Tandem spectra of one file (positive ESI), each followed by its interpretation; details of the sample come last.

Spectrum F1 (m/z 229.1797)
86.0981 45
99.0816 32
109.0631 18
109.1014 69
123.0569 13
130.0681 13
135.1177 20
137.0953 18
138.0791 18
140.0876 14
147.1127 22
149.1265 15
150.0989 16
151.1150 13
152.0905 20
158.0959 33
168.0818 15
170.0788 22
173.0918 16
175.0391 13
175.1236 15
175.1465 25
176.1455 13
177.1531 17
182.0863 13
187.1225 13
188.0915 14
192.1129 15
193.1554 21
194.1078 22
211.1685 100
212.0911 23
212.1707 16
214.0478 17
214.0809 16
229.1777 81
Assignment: Mass differences fit H2O to 211.1685, 3 H2O to 175.1465. Low-mass fragments fit 109.1014 C8H13+, 99.0816 C6H11O+. Observed at 1.8 min.

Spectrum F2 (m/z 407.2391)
84.0812 7 "C5H10N+"
86.0967 18 "C5H12N+"
120.0802 11 "C8H10N+"
142.0915 5
147.0773 6 "C5H11N2O3+"
164.1067 20 "C10H14NO+"
168.0963 6
193.0947 7
194.1128 7
196.1323 14 "C11H18NO2+"
201.1238 7 "C9H17N2O3+"
203.1382 8 "C9H19N2O3+"
212.1282 18 "C11H18NO3+ (loss of C7H17NO5)"
214.1025 7
226.1200 6 "C12H18O4+•"
230.1390 32 "C11H20NO4+ (loss of C7H15NO4)"
231.1401 11
245.1854 7 "C12H25N2O3+ (loss of C6H10O5)"
248.1444 7
254.1666 6
257.1865 10 "C13H25N2O3+ (loss of C5H10O5)"
306.1113 8
323.1955 43 "C17H27N2O4+ (loss of CH8O4)"
324.2055 8 "C17H28N2O4+•"
353.2078 9 "C18H29N2O5+ (loss of 3 H2O)"
361.1803 10
371.2178 51 "C18H31N2O6+ (loss of 2 H2O)"
388.1475 6
388.1937 7
389.1280 7
389.2277 34 "C18H33N2O7+ (loss of H2O)"
390.2227 8
404.7056 5
405.1353 13
405.1806 21
407.2382 100 "C18H35N2O8+ precursor"
Assignment: Tentative composition C18H35N2O8+. (p = 0.70). Observed at 1.8 min.

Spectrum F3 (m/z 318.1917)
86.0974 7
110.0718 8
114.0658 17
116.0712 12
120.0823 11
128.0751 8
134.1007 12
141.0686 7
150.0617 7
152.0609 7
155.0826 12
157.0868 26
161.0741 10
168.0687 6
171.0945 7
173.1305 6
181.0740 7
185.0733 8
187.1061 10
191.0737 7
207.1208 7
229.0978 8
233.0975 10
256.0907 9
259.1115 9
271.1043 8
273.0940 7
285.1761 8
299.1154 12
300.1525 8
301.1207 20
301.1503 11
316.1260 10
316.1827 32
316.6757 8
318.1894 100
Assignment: Tentative composition C15H28NO6+. The call may need more than this one scan. Observed at 1.8 min.

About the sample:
Source: Mus musculus
Acquired on: maXis
Preparation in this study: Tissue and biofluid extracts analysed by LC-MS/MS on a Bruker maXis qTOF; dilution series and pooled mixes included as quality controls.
Material: cecum
Treatment: poly I:C, Streptococcus
Title: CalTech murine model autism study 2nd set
